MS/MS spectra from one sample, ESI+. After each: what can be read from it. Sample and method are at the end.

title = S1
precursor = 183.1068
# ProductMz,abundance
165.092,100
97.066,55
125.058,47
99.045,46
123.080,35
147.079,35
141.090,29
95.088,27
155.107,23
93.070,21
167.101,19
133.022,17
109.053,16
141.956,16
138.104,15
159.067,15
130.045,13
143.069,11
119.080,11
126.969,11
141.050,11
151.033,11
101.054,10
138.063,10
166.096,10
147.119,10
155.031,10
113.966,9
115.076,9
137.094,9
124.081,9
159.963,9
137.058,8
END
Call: Not annotated. Eluted at 83 s.

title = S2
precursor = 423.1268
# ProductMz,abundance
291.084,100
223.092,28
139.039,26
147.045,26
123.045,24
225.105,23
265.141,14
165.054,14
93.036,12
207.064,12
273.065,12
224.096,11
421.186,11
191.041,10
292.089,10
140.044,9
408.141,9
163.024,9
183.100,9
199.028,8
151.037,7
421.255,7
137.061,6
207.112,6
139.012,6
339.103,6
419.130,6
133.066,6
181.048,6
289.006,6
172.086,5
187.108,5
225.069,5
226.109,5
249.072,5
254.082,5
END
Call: Tentative composition C20H23O10+. Eluted at 92 s.

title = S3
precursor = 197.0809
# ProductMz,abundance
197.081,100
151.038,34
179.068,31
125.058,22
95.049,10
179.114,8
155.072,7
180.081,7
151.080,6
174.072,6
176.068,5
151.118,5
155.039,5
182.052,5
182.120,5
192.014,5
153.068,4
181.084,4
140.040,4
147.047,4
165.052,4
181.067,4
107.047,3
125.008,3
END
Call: Composition C10H13O4+; not identified further. Eluted at 107 s.

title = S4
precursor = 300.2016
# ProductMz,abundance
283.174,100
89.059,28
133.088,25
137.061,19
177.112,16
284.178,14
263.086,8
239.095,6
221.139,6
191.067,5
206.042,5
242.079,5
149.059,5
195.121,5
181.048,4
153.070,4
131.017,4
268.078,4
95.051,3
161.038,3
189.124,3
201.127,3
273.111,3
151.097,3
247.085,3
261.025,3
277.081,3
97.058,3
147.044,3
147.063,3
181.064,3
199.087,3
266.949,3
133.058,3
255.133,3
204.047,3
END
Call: Tentative composition C12H30NO7+. A better scan would help confirm this. Eluted at 96 s.
Fragment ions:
  89.059: C4H9O2+
  149.059: C9H9O2+
  221.139: C10H21O5+ (loss of C2H9NO2)
  283.174: C12H27O7+ (loss of NH3)

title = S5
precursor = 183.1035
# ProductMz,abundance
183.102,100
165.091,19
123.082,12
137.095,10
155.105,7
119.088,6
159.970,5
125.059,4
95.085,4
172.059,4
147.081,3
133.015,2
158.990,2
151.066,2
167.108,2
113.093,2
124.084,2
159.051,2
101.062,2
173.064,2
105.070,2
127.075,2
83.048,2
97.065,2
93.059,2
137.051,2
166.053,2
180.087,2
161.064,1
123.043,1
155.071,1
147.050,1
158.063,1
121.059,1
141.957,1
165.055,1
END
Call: Mass differences fit C2H4O2 to 123.082, CH2O2 + H2O to 119.088. By mass alone: 105.070 C8H9+. Eluted at 85 s.

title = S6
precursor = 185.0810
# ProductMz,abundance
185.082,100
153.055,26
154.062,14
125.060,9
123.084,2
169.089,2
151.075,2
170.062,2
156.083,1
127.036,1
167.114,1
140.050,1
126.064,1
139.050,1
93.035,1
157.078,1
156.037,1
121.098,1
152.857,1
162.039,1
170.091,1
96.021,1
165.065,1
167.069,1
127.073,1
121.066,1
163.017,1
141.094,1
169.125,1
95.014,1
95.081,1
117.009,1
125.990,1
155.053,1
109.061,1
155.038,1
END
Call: Composition C9H13O4+; not identified further. A better scan would help confirm this. Eluted at 111 s.

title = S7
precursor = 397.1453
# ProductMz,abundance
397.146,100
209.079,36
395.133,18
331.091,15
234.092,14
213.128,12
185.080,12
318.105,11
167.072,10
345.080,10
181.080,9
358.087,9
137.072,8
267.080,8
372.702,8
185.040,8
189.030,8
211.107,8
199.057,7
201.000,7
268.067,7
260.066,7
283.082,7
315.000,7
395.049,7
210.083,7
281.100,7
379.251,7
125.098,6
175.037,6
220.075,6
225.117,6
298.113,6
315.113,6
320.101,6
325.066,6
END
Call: Tentative composition C17H26NaO9+. A better scan would help confirm this. Eluted at 118 s.

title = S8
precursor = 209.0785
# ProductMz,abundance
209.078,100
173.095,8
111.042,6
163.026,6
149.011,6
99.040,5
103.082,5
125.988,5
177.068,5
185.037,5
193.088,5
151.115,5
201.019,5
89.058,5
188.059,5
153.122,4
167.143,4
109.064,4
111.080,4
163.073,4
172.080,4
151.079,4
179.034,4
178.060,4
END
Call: Tentative composition C9H14NaO4+. A better scan would help confirm this. Eluted at 109 s.

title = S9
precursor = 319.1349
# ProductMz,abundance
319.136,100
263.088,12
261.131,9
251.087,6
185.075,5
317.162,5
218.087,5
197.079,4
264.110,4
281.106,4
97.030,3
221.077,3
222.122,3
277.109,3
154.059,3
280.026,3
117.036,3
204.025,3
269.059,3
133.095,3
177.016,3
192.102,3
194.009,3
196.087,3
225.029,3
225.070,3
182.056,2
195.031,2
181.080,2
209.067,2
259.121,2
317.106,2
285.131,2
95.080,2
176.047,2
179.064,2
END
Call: Tentative composition C12H24NaO8+. A better scan would help confirm this. Eluted at 107 s.

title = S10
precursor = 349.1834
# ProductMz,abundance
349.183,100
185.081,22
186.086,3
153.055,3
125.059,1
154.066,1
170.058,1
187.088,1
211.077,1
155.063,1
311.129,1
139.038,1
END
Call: Tentatively heptaethylene glycol, OCCOCCOCCOCCOCCOCCOCCO (C14H30O8, [M+Na]+). Another ion of the same compound would help confirm this. Eluted at 118 s.
Fragment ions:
  125.059: C7H9O2+
  153.055: C8H9O3+
  185.081: C9H13O4+
  349.183: C14H30NaO8+ (precursor)

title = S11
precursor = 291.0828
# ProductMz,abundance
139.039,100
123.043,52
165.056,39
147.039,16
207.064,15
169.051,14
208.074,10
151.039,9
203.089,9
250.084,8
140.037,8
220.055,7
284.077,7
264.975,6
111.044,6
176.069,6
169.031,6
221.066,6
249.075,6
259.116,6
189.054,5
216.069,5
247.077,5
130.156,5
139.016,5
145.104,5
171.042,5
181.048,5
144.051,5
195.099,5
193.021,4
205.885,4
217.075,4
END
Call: By mass alone: 139.039 C7H7O3+, 111.044 C6H7O2+. Eluted at 78 s.

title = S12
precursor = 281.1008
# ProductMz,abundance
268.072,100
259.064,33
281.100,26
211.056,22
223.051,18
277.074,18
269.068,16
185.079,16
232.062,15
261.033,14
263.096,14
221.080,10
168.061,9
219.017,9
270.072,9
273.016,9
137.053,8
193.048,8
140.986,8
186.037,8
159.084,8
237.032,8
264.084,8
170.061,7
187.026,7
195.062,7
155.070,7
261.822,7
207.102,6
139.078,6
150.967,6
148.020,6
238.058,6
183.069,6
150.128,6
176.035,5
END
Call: Tentative composition C14H17O6+. A better scan would help confirm this. Much of the strong signal is not assigned to this ion. Eluted at 113 s.

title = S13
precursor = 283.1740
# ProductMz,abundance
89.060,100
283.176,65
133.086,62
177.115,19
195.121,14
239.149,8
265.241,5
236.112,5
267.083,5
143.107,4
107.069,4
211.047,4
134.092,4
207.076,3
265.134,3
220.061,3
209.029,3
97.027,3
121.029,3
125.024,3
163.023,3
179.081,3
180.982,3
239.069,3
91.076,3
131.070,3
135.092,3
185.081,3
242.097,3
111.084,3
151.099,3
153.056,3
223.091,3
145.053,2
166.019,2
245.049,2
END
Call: Tentatively Hexaethylene glycol, OCCOCCOCCOCCOCCOCCO (C12H26O7, [M+H]+). A better scan would help confirm this. Eluted at 102 s.
Structure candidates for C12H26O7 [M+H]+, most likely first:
  Hexaethylene glycol, OCCOCCOCCOCCOCCOCCO: 0.54
  not listed: 0.46
Fragment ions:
  89.060: C4H9O2+
  133.086: C6H13O3+
  143.107: C8H15O2+
  239.149: C10H23O6+ (loss of C2H4O)
  283.176: C12H27O7+ (precursor)

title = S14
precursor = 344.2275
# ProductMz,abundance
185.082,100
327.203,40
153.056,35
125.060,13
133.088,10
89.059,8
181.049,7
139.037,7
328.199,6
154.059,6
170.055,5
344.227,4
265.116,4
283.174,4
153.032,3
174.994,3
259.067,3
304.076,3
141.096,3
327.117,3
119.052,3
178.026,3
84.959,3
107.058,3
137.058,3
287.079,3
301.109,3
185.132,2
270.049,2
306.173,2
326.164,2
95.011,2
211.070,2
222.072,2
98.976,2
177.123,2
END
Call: Tentative composition C14H34NO8+. A better scan would help confirm this. Eluted at 118 s.

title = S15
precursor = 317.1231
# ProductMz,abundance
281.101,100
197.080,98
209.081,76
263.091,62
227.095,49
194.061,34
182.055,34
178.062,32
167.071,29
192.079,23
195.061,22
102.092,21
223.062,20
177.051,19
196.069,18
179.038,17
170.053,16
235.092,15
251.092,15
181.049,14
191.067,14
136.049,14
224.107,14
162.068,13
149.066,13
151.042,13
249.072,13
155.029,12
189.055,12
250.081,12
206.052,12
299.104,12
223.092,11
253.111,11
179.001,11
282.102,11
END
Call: Composition C14H21O8+; not identified further. A better scan would help confirm this. Eluted at 112 s.

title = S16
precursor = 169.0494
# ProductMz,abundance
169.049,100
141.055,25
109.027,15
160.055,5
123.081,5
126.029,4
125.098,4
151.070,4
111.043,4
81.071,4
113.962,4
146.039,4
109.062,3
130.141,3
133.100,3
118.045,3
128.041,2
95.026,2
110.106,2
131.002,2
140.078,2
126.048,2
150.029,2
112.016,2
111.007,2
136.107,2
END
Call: Ion C8H9O4+, likely [M+H]+ of C8H8O4; structure open. Eluted at 85 s.
Structure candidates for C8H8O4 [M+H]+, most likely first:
  2,6-Dimethoxyquinone, COC1=CC(=O)C=C(OC)C1=O: 0.06
  3-hydroxy-4-methoxy-6-oxocyclohexa-2,4-diene-1-carbaldehyde, COC1=CC(=O)C(C=O)C=C1O: 0.06
  (2-hydroxy-4-methoxyphenyl) formate, COc1ccc(OC=O)c(O)c1: 0.03
  not listed: 0.85
Fragment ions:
  81.071: C6H9+ (loss of C2O4)
  109.027: C6H5O2+ (loss of C2H4O2)
  111.007: C5H3O3+ (loss of C3H6O)
  111.043: C6H7O2+ (loss of C2H2O2)
  141.055: C7H9O3+ (loss of CO)
  169.049: C8H9O4+ (precursor)
